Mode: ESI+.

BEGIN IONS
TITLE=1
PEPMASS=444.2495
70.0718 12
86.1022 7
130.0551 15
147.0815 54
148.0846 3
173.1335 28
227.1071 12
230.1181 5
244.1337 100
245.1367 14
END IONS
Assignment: C19H34N5O7+; most likely C19H33N5O7 as [M+H]+. No structure assigned. A better scan would help confirm this. tR 2.4 min.
Chance of each structure for C19H33N5O7 [M+H]+: CCC(C)C(NC(=O)C(N)CO)C(=O)N1CCCC1C(=O)NC(CCC(N)=O)C(=O)O (in silico): 0.10; CC(C)CC(NC(=O)C(N)CO)C(=O)N1CCCC1C(=O)NC(CCC(N)=O)C(=O)O (in silico): 0.05; none of these: 0.85

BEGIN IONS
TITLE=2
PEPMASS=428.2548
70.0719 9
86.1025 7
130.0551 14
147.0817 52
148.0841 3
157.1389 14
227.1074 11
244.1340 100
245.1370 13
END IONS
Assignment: Ion formula probably C19H34N5O6+. Some main peaks are unassigned, so the spectrum may be mixed. tR 2.4 min.

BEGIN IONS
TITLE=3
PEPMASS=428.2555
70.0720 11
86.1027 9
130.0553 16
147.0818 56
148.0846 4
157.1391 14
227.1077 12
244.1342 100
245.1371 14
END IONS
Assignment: Ion formula probably C19H34N5O6+. Some main peaks are unassigned, so the spectrum may be mixed. tR 2.4 min.

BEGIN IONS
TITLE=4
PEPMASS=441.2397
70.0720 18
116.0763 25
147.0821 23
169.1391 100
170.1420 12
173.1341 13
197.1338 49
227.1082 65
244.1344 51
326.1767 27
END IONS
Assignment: Ion formula probably C20H33N4O7+. The call may need more than this one scan. tR 2.5 min.

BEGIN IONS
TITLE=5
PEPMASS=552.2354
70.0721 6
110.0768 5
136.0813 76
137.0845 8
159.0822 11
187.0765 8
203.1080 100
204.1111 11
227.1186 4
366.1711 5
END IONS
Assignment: C24H34N5O10+; most likely C24H33N5O10 as [M+H]+. No structure assigned. A better scan would help confirm this. tR 2.5 min.
Chance of each structure for C24H33N5O10 [M+H]+: CC(NC(=O)C(N)CC(=O)O)C(=O)NC(Cc1ccc(O)cc1)C(=O)N1CCCC1C(=O)NC(CO)C(=O)O: 0.39; none of these: 0.61

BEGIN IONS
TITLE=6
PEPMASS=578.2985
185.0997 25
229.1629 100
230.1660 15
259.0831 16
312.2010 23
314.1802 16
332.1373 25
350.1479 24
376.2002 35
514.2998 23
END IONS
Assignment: Ion formula probably C24H44N5O11+. This ion alone may not settle the call. tR 2.8 min.

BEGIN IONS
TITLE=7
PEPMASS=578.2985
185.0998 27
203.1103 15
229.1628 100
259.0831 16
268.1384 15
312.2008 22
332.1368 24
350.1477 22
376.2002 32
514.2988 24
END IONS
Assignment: Ion formula probably C24H44N5O11+. This ion alone may not settle the call. tR 2.8 min.

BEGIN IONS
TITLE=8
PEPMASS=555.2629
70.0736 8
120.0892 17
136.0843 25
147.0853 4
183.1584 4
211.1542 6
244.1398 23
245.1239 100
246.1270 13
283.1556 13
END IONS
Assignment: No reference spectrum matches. Formula: undetermined. tR 2.9 min.

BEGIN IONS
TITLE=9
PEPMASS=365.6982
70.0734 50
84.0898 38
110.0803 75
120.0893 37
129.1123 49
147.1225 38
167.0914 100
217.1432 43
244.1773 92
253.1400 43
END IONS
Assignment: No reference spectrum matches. Formula: undetermined. tR 3.0 min.

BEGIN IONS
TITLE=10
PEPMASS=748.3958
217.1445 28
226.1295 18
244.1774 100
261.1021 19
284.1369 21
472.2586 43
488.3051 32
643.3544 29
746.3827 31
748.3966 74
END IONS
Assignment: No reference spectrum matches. Tentative formulas, best first: C45H54N3O7+, score 0.11. tR 3.0 min.

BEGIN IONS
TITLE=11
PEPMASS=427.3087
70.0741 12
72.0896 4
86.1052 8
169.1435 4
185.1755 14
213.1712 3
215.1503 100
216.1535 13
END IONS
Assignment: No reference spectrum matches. Tentative formulas, best first: C25H39N4O2+, score 0.09. tR 3.1 min.

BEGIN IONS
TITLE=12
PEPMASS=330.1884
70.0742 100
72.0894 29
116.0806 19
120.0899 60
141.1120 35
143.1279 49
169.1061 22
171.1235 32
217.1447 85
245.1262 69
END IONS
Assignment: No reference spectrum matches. Formula: undetermined. tR 3.2 min.

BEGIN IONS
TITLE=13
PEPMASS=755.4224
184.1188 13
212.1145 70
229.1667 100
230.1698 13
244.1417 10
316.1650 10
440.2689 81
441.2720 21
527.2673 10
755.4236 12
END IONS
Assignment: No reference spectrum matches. Formula: undetermined. tR 3.2 min.

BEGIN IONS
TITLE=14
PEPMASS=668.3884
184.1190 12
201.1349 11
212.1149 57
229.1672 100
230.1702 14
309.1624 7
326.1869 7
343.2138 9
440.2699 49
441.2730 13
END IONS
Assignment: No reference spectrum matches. Formula: undetermined. tR 3.3 min.

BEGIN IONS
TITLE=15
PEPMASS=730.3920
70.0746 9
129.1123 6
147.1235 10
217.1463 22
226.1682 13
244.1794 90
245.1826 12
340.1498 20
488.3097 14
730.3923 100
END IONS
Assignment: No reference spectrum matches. Formula: undetermined. tR 3.3 min.

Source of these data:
Species: Staphylococcus aureus
MS platform: maXis
Preparation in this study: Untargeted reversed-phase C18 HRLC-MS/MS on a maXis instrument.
Medium: RPMI
Method: RP-C18 untargeted LC-MS/MS, maXis
Project: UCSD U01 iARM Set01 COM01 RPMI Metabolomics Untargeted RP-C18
